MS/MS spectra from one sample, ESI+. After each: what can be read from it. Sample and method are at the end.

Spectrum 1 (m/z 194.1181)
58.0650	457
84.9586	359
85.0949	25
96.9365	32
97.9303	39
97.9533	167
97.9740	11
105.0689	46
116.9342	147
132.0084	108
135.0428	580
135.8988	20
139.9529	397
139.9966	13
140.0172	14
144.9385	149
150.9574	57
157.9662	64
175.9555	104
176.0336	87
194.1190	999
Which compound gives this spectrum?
C11H16NO2+; most likely C11H15NO2 as [M+H]+. No structure assigned. Observed at 3.5 min.

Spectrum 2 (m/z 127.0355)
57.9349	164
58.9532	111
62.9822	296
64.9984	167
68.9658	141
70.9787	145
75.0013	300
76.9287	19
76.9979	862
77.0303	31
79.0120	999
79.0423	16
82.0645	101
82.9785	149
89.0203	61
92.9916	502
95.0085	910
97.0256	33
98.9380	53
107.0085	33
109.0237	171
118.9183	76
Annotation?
Probably not a sample metabolite as such: magnesium adduct ion, MgC3H7N2O2+. Observed at 3.4 min.

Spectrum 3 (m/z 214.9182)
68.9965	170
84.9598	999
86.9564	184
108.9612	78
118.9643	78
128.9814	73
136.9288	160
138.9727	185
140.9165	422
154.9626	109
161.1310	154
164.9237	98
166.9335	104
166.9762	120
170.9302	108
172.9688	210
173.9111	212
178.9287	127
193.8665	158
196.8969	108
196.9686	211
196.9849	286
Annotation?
Likely inorganic or metal-containing ion. A better scan would help confirm this. Observed at 3.2 min.

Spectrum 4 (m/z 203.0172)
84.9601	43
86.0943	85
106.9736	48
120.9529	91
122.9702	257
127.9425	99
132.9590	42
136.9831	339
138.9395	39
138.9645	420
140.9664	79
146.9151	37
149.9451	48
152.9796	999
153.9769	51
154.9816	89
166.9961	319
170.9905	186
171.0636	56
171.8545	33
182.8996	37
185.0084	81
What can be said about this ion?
Likely inorganic or metal-containing ion. Observed at 3.3 min.

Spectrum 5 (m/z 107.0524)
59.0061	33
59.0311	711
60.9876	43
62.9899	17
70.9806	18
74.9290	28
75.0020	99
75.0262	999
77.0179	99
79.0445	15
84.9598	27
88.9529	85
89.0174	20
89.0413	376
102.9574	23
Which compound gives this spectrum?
Best ion formula, uncertain: C4H11OS+. Observed at 3.1 min.
Annotated peaks: 75.0262 = C3H7S+ (loss of CH4O); 89.0413 = C4H9S+ (loss of H2O)
Possible structures for C4H10OS [M+H]+ (probability): Methionol, CSCCCO, p=0.35; none of these, p=0.65

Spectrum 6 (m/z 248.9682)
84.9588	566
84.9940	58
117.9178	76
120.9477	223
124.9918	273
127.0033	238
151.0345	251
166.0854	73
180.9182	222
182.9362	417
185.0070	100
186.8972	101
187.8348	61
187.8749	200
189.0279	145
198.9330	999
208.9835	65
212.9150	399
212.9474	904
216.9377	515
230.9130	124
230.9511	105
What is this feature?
Precursor loses 2 H2O to 212.9474. Observed at 3.3 min.

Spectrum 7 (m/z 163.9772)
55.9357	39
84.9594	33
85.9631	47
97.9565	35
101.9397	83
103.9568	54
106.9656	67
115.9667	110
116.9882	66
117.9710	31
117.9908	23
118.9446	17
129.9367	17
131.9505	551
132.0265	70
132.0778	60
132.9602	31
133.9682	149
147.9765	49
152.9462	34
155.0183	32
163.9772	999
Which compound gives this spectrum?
Likely inorganic or metal-containing ion. Observed at 3.3 min.

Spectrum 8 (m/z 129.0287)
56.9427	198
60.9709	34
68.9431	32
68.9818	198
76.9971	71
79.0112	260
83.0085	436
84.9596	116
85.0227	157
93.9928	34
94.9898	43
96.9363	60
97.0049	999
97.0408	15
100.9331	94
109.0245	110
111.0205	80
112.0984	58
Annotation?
Likely inorganic or metal-containing ion. A better scan would help confirm this. Observed at 3.5 min.

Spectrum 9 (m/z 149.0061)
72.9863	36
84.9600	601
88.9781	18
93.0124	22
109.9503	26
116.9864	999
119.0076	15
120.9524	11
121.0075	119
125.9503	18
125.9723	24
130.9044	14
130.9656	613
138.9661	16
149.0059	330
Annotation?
Likely inorganic or metal-containing ion. Observed at 3.2 min.

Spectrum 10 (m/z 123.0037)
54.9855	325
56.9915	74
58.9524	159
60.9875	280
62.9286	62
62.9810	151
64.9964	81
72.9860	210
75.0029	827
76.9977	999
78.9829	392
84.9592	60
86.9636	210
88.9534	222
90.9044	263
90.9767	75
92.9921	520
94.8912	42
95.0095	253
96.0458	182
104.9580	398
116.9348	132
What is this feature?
Precursor loses CO to 95.0095, CH2O to 92.9921, CH2O2 to 76.9977, C2H4O2 to 62.9810. Observed at 3.4 min.

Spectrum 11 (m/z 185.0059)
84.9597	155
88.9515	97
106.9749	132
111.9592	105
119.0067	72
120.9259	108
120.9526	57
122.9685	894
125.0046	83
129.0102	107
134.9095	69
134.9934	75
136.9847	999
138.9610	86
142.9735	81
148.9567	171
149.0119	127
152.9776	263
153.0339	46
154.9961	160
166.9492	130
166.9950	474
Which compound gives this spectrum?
Likely inorganic or metal-containing ion. Observed at 3.2 min.

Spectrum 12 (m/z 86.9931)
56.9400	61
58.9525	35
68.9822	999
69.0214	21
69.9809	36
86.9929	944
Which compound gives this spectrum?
Likely inorganic or metal-containing ion. A better scan would help confirm this. Observed at 3.2 min.

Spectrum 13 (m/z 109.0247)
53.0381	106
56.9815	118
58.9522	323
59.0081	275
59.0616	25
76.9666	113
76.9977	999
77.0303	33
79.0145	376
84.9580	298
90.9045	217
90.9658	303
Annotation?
Best ion formula, uncertain: CH5N2O4+. Much of the strong signal is not assigned to this ion. Observed at 3.4 min.

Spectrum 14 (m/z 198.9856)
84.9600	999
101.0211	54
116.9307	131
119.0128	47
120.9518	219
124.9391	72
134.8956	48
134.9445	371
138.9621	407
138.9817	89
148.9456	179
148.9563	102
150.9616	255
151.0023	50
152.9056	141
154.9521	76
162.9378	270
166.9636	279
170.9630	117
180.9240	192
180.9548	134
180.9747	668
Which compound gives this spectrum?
Likely inorganic or metal-containing ion. Observed at 3.5 min.

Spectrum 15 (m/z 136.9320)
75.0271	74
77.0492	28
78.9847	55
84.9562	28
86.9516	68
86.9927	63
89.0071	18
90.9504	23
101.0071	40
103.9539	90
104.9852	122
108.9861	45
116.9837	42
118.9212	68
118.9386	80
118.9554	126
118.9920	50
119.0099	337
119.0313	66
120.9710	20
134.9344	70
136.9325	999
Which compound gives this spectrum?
Likely inorganic or metal-containing ion. A better scan would help confirm this. Observed at 3.1 min.

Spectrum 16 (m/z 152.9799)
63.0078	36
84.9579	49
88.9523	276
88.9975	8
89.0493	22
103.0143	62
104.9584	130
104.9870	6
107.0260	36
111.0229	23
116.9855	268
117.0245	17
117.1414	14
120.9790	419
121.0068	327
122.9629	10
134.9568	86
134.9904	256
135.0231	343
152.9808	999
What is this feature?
Likely inorganic or metal-containing ion. A better scan would help confirm this. Observed at 3.4 min.

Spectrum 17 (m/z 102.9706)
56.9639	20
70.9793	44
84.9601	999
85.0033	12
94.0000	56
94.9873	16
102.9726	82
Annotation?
Likely inorganic or metal-containing ion. A better scan would help confirm this. Observed at 3.2 min.

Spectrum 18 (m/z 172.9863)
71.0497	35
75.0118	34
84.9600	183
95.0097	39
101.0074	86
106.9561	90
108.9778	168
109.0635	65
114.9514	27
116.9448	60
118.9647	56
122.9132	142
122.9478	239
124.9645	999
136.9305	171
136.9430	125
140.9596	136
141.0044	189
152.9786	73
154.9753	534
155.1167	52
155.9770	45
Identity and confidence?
Likely inorganic or metal-containing ion. Observed at 3.2 min.

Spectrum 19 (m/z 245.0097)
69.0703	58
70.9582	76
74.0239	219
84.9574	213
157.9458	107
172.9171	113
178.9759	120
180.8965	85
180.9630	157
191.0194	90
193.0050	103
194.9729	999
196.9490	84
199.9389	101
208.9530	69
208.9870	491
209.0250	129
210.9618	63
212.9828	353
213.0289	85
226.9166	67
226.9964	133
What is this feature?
Precursor loses CH4O to 212.9828, 2 H2O to 208.9870. Observed at 3.2 min.

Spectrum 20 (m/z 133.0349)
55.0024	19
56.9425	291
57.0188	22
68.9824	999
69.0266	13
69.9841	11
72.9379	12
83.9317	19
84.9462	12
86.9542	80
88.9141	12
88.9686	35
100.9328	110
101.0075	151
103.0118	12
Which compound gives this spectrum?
Probably not a sample metabolite as such: magnesium adduct ion, MgC3H9O4+. Observed at 3.3 min.

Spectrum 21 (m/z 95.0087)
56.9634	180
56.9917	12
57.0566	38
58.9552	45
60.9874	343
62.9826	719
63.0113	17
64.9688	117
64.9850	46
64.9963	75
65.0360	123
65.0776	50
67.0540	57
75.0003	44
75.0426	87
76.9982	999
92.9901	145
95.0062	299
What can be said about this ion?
Precursor loses H2O to 76.9982, CH4O to 62.9826. Observed at 3.2 min.

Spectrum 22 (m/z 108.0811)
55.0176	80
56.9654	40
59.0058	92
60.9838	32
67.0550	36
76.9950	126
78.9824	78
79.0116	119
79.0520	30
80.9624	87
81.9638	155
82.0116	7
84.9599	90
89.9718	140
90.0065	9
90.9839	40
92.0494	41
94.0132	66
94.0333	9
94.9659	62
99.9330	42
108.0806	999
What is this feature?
C7H10N+; most likely C7H9N as [M+H]+. No structure assigned. Observed at 3.3 min.

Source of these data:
Instrument: 6545 Q-TOF LC/MS
Run details: run type: blank
Project: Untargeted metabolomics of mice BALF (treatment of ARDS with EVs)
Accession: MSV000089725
